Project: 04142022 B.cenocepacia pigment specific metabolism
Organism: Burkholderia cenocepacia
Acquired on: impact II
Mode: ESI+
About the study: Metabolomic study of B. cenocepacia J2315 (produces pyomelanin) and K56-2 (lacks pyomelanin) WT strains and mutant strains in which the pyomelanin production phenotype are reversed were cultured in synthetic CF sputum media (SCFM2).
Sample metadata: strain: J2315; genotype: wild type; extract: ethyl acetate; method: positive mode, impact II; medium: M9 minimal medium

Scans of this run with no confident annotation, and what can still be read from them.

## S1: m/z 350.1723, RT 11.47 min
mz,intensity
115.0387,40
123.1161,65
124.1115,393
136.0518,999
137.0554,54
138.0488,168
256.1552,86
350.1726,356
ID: Fragments with one fitting formula: 124.1115 C8H14N+, 123.1161 C9H15+. Candidate ion formulas, none certain: C14H28N3O5S+ (score 0.10, explains 100%).

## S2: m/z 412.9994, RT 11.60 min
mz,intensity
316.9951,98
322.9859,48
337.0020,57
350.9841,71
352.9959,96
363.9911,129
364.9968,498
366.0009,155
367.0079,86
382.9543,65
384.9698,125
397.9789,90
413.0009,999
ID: Neutral losses: C2H4 to 384.9698, CH4S to 364.9968.

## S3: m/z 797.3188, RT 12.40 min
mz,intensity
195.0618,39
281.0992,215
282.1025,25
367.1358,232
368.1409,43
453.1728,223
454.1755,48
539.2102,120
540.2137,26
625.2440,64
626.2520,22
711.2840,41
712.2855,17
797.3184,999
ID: C36H54NaO18+; most likely C36H54O18 as [M+Na]+. No structure assigned. Estimated probability 0.90.
Ranked candidates for C36H54O18 [M+Na]+: CC1CC(=O)OC(C)CC(=O)OC(C)CC(=O)OC(C)CC(=O)OC(C)CC(=O)OC(C)CC(=O)OC(C)CC(=O)OC(C)CC(=O)OC(C)CC(=O)O1 (in silico) (18%) | other (82%)
Assigned peaks: 195.0618 = C8H12NaO4+ | 797.3184 = precursor

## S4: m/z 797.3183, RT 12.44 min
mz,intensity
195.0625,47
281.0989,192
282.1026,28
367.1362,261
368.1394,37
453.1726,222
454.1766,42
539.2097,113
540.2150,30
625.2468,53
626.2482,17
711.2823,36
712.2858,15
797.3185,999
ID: C36H54NaO18+; most likely C36H54O18 as [M+Na]+. No structure assigned. Class: Carboxylic acids and derivatives. Estimated probability 0.90.
Ranked candidates for C36H54O18 [M+Na]+: CC1CC(=O)OC(C)CC(=O)OC(C)CC(=O)OC(C)CC(=O)OC(C)CC(=O)OC(C)CC(=O)OC(C)CC(=O)OC(C)CC(=O)OC(C)CC(=O)O1 (in silico) (18%) | other (82%)
Assigned peaks: 195.0625 = C8H12NaO4+ | 797.3185 = precursor

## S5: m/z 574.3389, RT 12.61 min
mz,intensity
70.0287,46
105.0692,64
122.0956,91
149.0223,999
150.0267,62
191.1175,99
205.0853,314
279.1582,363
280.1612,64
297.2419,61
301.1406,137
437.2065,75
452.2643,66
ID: Fragments with one fitting formula: 122.0956 C8H12N+, 105.0692 C8H9+.

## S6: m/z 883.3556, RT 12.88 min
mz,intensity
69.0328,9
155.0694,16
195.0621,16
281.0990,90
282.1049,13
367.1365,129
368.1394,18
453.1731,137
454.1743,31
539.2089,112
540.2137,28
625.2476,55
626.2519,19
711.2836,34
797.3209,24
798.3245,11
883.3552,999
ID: Ion formula probably C40H60NaO20+. Estimated probability 0.89.
Assigned peaks: 69.0328 = C4H5O+ | 155.0694 = C8H11O3+ | 195.0621 = C8H12NaO4+ | 883.3552 = precursor

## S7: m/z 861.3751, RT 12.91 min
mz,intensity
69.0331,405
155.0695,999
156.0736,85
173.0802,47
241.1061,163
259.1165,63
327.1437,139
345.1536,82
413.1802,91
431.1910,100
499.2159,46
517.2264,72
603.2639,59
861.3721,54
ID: Ion formula probably C40H61O20+. Estimated probability 0.60.
Ranked candidates: CC(O)CC(=O)OC(C)CC(=O)OC(C)CC(=O)OC(C)CC(=O)OC(C)CC(=O)OC(C)CC(=O)OC(C)CC(=O)OC(C)CC(=O)OC(C)CC(=O)OC(C)CC(=O)O as [M+H-H2O]+ (10%) | CC1CC(=O)OC(C)CC(=O)OC(C)CC(=O)OC(C)CC(=O)OC(C)CC(=O)OC(C)CC(=O)OC(C)CC(=O)OC(C)CC(=O)OC(C)CC(=O)OC(C)CC(=O)O1 as [M+H]+ (in silico) (9%) | other (81%)
Assigned peaks: 69.0331 = C4H5O+ | 155.0695 = C8H11O3+ | 173.0802 = C8H13O4+ | 241.1061 = C12H17O5+ | 259.1165 = C12H19O6+ | 327.1437 = C16H23O7+ | 345.1536 = C16H25O8+ | 413.1802 = C20H29O9+ | 431.1910 = C20H31O10+ | 499.2159 = C24H35O11+ | 517.2264 = C24H37O12+ | 603.2639 = C28H43O14+ | 861.3721 = precursor

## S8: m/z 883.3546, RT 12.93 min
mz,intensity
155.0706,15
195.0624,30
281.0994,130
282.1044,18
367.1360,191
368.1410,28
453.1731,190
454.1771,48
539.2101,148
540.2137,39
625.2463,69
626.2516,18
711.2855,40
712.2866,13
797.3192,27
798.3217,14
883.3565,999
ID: Ion formula probably C40H60NaO20+. Estimated probability 0.89.
Assigned peaks: 155.0706 = C8H11O3+ | 195.0624 = C8H12NaO4+ | 883.3565 = precursor

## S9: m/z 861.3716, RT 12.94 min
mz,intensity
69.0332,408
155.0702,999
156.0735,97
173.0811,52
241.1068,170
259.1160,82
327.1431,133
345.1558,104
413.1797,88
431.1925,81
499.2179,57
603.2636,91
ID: Ion formula probably C40H61O20+. Estimated probability 0.60.
Ranked candidates: CC(O)CC(=O)OC(C)CC(=O)OC(C)CC(=O)OC(C)CC(=O)OC(C)CC(=O)OC(C)CC(=O)OC(C)CC(=O)OC(C)CC(=O)OC(C)CC(=O)OC(C)CC(=O)O as [M+H-H2O]+ (10%) | CC1CC(=O)OC(C)CC(=O)OC(C)CC(=O)OC(C)CC(=O)OC(C)CC(=O)OC(C)CC(=O)OC(C)CC(=O)OC(C)CC(=O)OC(C)CC(=O)OC(C)CC(=O)O1 as [M+H]+ (in silico) (9%) | other (81%)
Assigned peaks: 69.0332 = C4H5O+ | 155.0702 = C8H11O3+ | 173.0811 = C8H13O4+ | 241.1068 = C12H17O5+ | 259.1160 = C12H19O6+ | 327.1431 = C16H23O7+ | 345.1558 = C16H25O8+ | 413.1797 = C20H29O9+ | 431.1925 = C20H31O10+ | 499.2179 = C24H35O11+ | 603.2636 = C28H43O14+

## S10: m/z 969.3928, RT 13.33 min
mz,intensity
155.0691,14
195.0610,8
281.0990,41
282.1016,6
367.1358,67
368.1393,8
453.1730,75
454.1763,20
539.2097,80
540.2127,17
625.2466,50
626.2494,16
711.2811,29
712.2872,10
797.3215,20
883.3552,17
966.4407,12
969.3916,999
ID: C44H66NaO22+; most likely C44H66O22 as [M+Na]+. No structure assigned. Estimated probability 0.84.
Ranked candidates for C44H66O22 [M+Na]+: CC1CC(=O)OC(C)CC(=O)OC(C)CC(=O)OC(C)CC(=O)OC(C)CC(=O)OC(C)CC(=O)OC(C)CC(=O)OC(C)CC(=O)OC(C)CC(=O)OC(C)CC(=O)OC(C)CC(=O)O1 (in silico) (18%) | other (82%)
Assigned peaks: 155.0691 = C8H11O3+ | 195.0610 = C8H12NaO4+ | 969.3916 = precursor

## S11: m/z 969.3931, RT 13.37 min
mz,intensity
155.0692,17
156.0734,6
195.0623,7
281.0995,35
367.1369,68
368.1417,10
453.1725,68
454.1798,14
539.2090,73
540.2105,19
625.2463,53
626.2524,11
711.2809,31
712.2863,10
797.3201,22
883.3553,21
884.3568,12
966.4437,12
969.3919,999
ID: C44H66NaO22+; most likely C44H66O22 as [M+Na]+. No structure assigned. Estimated probability 0.84.
Ranked candidates for C44H66O22 [M+Na]+: CC1CC(=O)OC(C)CC(=O)OC(C)CC(=O)OC(C)CC(=O)OC(C)CC(=O)OC(C)CC(=O)OC(C)CC(=O)OC(C)CC(=O)OC(C)CC(=O)OC(C)CC(=O)OC(C)CC(=O)O1 (in silico) (18%) | other (82%)
Assigned peaks: 155.0692 = C8H11O3+ | 195.0623 = C8H12NaO4+ | 884.3568 = C40H61NaO20+• | 969.3919 = precursor

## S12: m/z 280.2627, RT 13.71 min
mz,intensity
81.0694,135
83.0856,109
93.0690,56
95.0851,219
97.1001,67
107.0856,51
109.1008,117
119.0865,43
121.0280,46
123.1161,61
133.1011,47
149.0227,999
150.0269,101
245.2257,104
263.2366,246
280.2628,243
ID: Ion formula C18H34NO+; adduct and structure open.

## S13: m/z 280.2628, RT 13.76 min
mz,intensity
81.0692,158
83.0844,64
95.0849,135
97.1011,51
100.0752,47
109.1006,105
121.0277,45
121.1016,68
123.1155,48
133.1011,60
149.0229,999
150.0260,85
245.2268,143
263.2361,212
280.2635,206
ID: Ion formula probably C18H34NO+. Much of the strong signal is not assigned to this ion.

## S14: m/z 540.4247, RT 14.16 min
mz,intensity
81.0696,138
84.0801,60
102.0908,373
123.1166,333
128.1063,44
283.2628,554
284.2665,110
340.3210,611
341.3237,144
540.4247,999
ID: C31H58NO6+; most likely C31H57NO6 as [M+H]+. No structure assigned. Estimated probability 0.80.
Ranked candidates for C31H57NO6 [M+H]+: CCCCCCCCCCCCCCCC(=O)OCCN1C(C)(C)CC(OC(=O)CCC(=O)O)CC1(C)C (in silico) (23%) | other (77%)
Assigned peaks: 81.0696 = C6H9+ | 84.0801 = C5H10N+ | 102.0908 = C5H12NO+ | 123.1166 = C9H15+ | 128.1063 = C7H14NO+ | 283.2628 = C18H35O2+ | 340.3210 = C21H42NO2+ | 540.4247 = precursor

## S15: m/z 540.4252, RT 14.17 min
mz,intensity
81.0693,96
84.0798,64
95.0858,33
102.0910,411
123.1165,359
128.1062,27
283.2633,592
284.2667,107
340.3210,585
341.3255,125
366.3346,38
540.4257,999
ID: C31H58NO6+; most likely C31H57NO6 as [M+H]+. No structure assigned. Estimated probability 0.80.
Ranked candidates for C31H57NO6 [M+H]+: CCCCCCCCCCCCCCCC(=O)OCCN1C(C)(C)CC(OC(=O)CCC(=O)O)CC1(C)C (in silico) (23%) | other (77%)
Assigned peaks: 81.0693 = C6H9+ | 84.0798 = C5H10N+ | 95.0858 = C7H11+ | 102.0910 = C5H12NO+ | 123.1165 = C9H15+ | 128.1062 = C7H14NO+ | 283.2633 = C18H35O2+ | 340.3210 = C21H42NO2+ | 366.3346 = C23H44NO2+ loss of C8H14O4 | 540.4257 = precursor

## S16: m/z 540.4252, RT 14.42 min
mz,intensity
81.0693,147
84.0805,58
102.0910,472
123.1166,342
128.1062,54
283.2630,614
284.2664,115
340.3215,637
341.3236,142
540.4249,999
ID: C31H58NO6+; most likely C31H57NO6 as [M+H]+. No structure assigned. Class: Fatty Acyls. Estimated probability 0.79.
Ranked candidates for C31H57NO6 [M+H]+: CCCCCCCCCCCCCCCC(=O)OCCN1C(C)(C)CC(OC(=O)CCC(=O)O)CC1(C)C (in silico) (23%) | other (77%)
Assigned peaks: 81.0693 = C6H9+ | 84.0805 = C5H10N+ | 102.0910 = C5H12NO+ | 123.1166 = C9H15+ | 128.1062 = C7H14NO+ | 283.2630 = C18H35O2+ | 340.3215 = C21H42NO2+ | 540.4249 = precursor

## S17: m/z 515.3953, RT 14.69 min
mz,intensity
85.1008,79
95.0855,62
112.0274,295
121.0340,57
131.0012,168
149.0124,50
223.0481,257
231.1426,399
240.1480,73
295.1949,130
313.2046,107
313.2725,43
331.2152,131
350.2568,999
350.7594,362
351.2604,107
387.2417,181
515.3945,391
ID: Fragments with one fitting formula: 95.0855 C7H11+, 85.1008 C6H13+.

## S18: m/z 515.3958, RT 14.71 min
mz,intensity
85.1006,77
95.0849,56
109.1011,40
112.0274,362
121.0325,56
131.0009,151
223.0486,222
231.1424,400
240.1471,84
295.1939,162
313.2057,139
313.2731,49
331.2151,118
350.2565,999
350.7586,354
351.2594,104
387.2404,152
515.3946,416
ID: Fragments with one fitting formula: 95.0849 C7H11+, 85.1006 C6H13+.

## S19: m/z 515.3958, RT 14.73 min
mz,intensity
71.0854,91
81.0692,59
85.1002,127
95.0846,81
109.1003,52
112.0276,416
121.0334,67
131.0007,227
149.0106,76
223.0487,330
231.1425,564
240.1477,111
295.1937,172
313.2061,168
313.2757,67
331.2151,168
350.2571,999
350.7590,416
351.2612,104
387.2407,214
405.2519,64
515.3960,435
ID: Fragments with one fitting formula: 109.1003 C8H13+, 85.1002 C6H13+, 81.0692 C6H9+, 71.0854 C5H11+.

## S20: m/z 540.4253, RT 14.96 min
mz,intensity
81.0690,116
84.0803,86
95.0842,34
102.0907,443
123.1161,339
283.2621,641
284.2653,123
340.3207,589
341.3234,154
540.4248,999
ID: C31H58NO6+; most likely C31H57NO6 as [M+H]+. No structure assigned. Estimated probability 0.79.
Ranked candidates for C31H57NO6 [M+H]+: CCCCCCCCCCCCCCCC(=O)OCCN1C(C)(C)CC(OC(=O)CCC(=O)O)CC1(C)C (in silico) (23%) | other (77%)
Assigned peaks: 81.0690 = C6H9+ | 84.0803 = C5H10N+ | 95.0842 = C7H11+ | 102.0907 = C5H12NO+ | 123.1161 = C9H15+ | 283.2621 = C18H35O2+ | 340.3207 = C21H42NO2+ | 540.4248 = precursor

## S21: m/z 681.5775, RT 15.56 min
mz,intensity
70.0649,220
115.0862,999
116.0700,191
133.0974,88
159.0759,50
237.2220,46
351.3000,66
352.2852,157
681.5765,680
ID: [M+H]+ of C40H76N2O6; a weak lead is CCCCCCCCCCCCCC(CC(=O)NC(CCCN)C(=O)O)OC(=O)CC(O)CCCCCCCC1CC1CCCCCC or something close to it. Estimated probability 0.53.
Ranked candidates for C40H76N2O6 [M+H]+: CCCCCCCCCCCCCC(CC(=O)NC(CCCN)C(=O)O)OC(=O)C(O)CCCCCCCCC1CC1CCCCCC (30%) | CCCCCCCCCCCCCC(CC(=O)NC(CCCN)C(=O)O)OC(=O)CC(O)CCCCCCCC1CC1CCCCCC (30%) | other (40%)
Assigned peaks: 70.0649 = C4H8N+ | 115.0862 = C5H11N2O+ | 116.0700 = C5H10NO2+ | 133.0974 = C5H13N2O2+ | 159.0759 = C6H11N2O3+ | 237.2220 = C16H29O+ | 351.3000 = C21H39N2O2+ | 352.2852 = C21H38NO3+ | 681.5765 = precursor

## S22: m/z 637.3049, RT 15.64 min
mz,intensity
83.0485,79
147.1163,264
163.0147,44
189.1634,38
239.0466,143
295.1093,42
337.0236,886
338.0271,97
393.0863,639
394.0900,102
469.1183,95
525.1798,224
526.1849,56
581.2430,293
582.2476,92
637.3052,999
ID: C33H51O8P2+; most likely C33H50O8P2 as [M+H]+. No structure assigned. Estimated probability 0.80.
Ranked candidates for C33H50O8P2 [M+H]+: CC(C)(C)c1ccc(OP2(=O)OCC3(CO2)COP(=O)(Oc2ccc(C(C)(C)C)cc2C(C)(C)C)OC3)c(C(C)(C)C)c1 (48%) | other (52%)
Assigned peaks: 83.0485 = C5H7O+ | 147.1163 = C11H15+ | 163.0147 = C5H8O4P+ | 189.1634 = C14H21+ | 393.0863 = C15H23O8P2+ | 469.1183 = C21H27O8P2+ loss of C12H24 | 525.1798 = C25H35O8P2+ loss of C8H16 | 581.2430 = C29H43O8P2+ loss of C4H8 | 637.3052 = precursor
